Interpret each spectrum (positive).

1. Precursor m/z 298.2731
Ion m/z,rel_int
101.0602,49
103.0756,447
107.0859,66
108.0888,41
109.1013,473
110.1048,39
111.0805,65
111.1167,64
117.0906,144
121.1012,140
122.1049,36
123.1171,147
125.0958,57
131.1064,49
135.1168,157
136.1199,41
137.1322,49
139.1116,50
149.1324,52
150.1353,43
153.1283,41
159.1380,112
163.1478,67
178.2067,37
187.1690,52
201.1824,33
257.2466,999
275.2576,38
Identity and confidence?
By mass alone: 159.1380 C9H19O2+, 125.0958 C8H13O+, 123.1171 C9H15+, 117.0906 C6H13O2+, 111.1167 C8H15+, 111.0805 C7H11O+, 109.1013 C8H13+, 103.0756 C5H11O2+. Eluted at 6.9 min.

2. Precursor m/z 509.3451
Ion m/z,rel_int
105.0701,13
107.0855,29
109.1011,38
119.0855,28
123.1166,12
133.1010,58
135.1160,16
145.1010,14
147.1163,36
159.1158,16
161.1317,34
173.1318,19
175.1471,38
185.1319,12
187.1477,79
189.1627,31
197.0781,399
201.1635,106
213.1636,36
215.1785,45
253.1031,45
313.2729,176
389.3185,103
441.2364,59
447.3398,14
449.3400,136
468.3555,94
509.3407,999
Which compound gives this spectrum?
By mass alone: 161.1317 C12H17+, 147.1163 C11H15+, 133.1010 C10H13+, 119.0855 C9H11+, 109.1011 C8H13+, 107.0855 C8H11+. Eluted at 6.9 min.

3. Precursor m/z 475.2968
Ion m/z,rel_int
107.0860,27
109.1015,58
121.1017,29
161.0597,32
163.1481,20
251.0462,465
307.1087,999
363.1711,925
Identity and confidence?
By mass alone: 109.1015 C8H13+. Eluted at 6.9 min.

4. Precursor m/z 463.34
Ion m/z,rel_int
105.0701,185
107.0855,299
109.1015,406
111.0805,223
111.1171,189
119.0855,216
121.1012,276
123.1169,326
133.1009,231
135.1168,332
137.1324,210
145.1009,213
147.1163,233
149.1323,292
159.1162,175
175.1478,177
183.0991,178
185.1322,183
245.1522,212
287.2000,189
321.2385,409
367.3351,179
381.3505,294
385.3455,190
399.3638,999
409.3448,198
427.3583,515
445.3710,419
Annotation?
By mass alone: 159.1162 C12H15+, 149.1323 C11H17+, 147.1163 C11H15+, 145.1009 C11H13+, 137.1324 C10H17+, 135.1168 C10H15+, 133.1009 C10H13+, 123.1169 C9H15+, 119.0855 C9H11+, 111.1171 C8H15+, 111.0805 C7H11O+, 109.1015 C8H13+, 107.0855 C8H11+, 105.0701 C8H9+. Eluted at 6.9 min.

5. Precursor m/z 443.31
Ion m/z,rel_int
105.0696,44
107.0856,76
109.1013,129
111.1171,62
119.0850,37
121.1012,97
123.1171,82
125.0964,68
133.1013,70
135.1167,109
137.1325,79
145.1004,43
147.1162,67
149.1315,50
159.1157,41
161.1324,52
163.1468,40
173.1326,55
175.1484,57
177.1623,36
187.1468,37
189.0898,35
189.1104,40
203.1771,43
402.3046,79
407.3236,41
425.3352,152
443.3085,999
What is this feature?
By mass alone: 173.1326 C13H17+, 161.1324 C12H17+, 147.1162 C11H15+, 137.1325 C10H17+, 135.1167 C10H15+, 133.1013 C10H13+, 125.0964 C8H13O+, 123.1171 C9H15+, 119.0850 C9H11+, 111.1171 C8H15+, 109.1013 C8H13+, 107.0856 C8H11+, 105.0696 C8H9+. Eluted at 6.9 min.

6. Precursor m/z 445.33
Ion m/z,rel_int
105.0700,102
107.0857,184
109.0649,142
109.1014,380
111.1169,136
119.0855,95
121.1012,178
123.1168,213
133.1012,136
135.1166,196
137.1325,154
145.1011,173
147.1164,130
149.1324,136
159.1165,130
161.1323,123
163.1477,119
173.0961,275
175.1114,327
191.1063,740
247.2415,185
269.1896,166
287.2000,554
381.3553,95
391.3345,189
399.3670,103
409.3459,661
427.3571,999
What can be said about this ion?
By mass alone: 163.1477 C12H19+, 161.1323 C12H17+, 159.1165 C12H15+, 149.1324 C11H17+, 147.1164 C11H15+, 145.1011 C11H13+, 137.1325 C10H17+, 135.1166 C10H15+, 133.1012 C10H13+, 123.1168 C9H15+, 119.0855 C9H11+, 111.1169 C8H15+, 109.1014 C8H13+, 109.0649 C7H9O+, 107.0857 C8H11+, 105.0700 C8H9+. Eluted at 6.9 min.

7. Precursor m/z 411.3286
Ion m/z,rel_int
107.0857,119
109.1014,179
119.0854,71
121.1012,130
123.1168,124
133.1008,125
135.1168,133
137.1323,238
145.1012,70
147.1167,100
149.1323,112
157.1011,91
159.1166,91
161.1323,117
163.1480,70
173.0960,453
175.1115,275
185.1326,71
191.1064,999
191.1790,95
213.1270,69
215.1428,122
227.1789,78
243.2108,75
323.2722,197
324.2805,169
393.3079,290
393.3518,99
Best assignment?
By mass alone: 163.1480 C12H19+, 161.1323 C12H17+, 159.1166 C12H15+, 157.1011 C12H13+, 149.1323 C11H17+, 147.1167 C11H15+, 145.1012 C11H13+, 137.1323 C10H17+, 135.1168 C10H15+, 133.1008 C10H13+, 123.1168 C9H15+, 119.0854 C9H11+, 109.1014 C8H13+, 107.0857 C8H11+. Eluted at 7.0 min.

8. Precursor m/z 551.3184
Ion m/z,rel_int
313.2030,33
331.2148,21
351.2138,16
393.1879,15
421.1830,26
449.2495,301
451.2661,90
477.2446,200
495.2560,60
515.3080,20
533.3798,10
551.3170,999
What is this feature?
No confident match or formula. Eluted at 7.0 min.

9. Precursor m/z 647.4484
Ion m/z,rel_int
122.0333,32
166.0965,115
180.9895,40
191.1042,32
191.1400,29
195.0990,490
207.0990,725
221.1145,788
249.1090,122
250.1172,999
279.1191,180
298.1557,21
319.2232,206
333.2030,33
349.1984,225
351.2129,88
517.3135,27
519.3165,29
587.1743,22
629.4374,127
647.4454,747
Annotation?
No annotation. Eluted at 7.0 min.

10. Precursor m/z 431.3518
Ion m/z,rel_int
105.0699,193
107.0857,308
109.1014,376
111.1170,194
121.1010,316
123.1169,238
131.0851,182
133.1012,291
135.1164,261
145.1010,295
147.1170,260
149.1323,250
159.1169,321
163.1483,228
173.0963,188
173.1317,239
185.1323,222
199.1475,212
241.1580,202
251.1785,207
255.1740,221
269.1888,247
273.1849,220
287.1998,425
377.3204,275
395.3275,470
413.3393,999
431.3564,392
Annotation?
By mass alone: 173.1317 C13H17+, 163.1483 C12H19+, 159.1169 C12H15+, 149.1323 C11H17+, 147.1170 C11H15+, 145.1010 C11H13+, 135.1164 C10H15+, 133.1012 C10H13+, 131.0851 C10H11+, 123.1169 C9H15+, 111.1170 C8H15+, 109.1014 C8H13+, 107.0857 C8H11+, 105.0699 C8H9+. Eluted at 7.0 min.

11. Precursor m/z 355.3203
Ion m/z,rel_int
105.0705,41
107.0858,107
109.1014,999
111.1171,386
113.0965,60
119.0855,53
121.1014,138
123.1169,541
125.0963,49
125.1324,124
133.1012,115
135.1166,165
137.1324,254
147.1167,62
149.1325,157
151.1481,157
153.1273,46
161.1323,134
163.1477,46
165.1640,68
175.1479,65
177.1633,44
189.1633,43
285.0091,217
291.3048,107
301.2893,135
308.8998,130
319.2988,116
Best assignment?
By mass alone: 165.1640 C12H21+, 151.1481 C11H19+, 149.1325 C11H17+, 147.1167 C11H15+, 137.1324 C10H17+, 135.1166 C10H15+, 133.1012 C10H13+, 125.1324 C9H17+, 123.1169 C9H15+, 119.0855 C9H11+, 113.0965 C7H13O+, 111.1171 C8H15+, 109.1014 C8H13+, 107.0858 C8H11+. Eluted at 7.0 min.

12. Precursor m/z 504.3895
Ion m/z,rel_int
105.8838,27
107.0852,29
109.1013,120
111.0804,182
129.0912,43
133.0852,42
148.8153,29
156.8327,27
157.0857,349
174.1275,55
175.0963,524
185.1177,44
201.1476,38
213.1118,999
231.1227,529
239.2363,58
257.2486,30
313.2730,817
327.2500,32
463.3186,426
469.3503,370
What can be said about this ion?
By mass alone: 174.1275 C12H16N+, 157.0857 C8H13O3+, 111.0804 C7H11O+, 109.1013 C8H13+. Eluted at 7.0 min.

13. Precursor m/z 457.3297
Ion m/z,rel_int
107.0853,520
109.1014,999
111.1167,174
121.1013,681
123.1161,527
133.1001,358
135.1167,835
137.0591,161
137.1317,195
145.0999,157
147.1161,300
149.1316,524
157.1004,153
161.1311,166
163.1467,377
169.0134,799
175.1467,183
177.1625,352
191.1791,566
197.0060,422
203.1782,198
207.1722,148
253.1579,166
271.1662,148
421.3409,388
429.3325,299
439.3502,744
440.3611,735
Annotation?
By mass alone: 147.1161 C11H15+, 135.1167 C10H15+, 111.1167 C8H15+, 109.1014 C8H13+, 107.0853 C8H11+. Eluted at 7.0 min.

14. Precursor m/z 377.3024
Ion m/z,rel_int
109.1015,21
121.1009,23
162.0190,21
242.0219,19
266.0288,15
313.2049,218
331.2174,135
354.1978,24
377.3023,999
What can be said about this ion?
By mass alone: 109.1015 C8H13+. Eluted at 7.0 min.

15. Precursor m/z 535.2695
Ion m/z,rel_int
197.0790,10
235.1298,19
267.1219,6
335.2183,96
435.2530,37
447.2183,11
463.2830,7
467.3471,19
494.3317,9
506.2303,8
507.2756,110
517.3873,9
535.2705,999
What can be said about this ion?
Unassigned. Eluted at 7.0 min.

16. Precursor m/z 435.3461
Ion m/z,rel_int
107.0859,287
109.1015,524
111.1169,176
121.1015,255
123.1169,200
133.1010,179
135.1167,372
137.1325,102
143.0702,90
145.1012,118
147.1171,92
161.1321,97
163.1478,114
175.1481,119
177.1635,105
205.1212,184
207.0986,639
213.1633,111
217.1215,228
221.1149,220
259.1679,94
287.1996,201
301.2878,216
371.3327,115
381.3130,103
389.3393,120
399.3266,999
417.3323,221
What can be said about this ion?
By mass alone: 163.1478 C12H19+, 161.1321 C12H17+, 147.1171 C11H15+, 145.1012 C11H13+, 143.0702 C7H11O3+, 137.1325 C10H17+, 135.1167 C10H15+, 133.1010 C10H13+, 123.1169 C9H15+, 111.1169 C8H15+, 109.1015 C8H13+, 107.0859 C8H11+. Eluted at 7.0 min.

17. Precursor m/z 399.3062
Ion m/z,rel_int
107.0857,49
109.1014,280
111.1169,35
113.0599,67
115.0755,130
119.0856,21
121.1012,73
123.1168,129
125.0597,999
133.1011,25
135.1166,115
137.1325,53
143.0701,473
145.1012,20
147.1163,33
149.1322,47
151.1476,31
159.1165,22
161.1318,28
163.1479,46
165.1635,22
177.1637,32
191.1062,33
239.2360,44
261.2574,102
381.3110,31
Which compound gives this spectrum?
By mass alone: 143.0701 C7H11O3+, 137.1325 C10H17+, 135.1166 C10H15+, 125.0597 C7H9O2+, 123.1168 C9H15+, 115.0755 C6H11O2+, 113.0599 C6H9O2+, 109.1014 C8H13+. Eluted at 7.0 min.

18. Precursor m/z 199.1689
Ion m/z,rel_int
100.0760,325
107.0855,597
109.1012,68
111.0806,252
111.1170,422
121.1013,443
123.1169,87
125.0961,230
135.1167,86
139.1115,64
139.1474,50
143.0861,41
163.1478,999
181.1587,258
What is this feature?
By mass alone: 139.1115 C9H15O+, 125.0961 C8H13O+, 123.1169 C9H15+, 111.1170 C8H15+, 111.0806 C7H11O+, 109.1012 C8H13+. Eluted at 7.0 min.

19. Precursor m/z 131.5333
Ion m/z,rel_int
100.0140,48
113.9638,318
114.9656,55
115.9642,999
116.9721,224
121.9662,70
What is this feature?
Reads as inorganic or metal-containing ion. Eluted at 7.1 min.

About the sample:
Listed for the study as a whole: Homo sapiens, Felis catus
Mass spectrometer: qExactive
Method: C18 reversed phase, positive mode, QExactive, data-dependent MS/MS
Extract: 70% methanol swab extract
Title: Fermentation Festival Samples GNPS
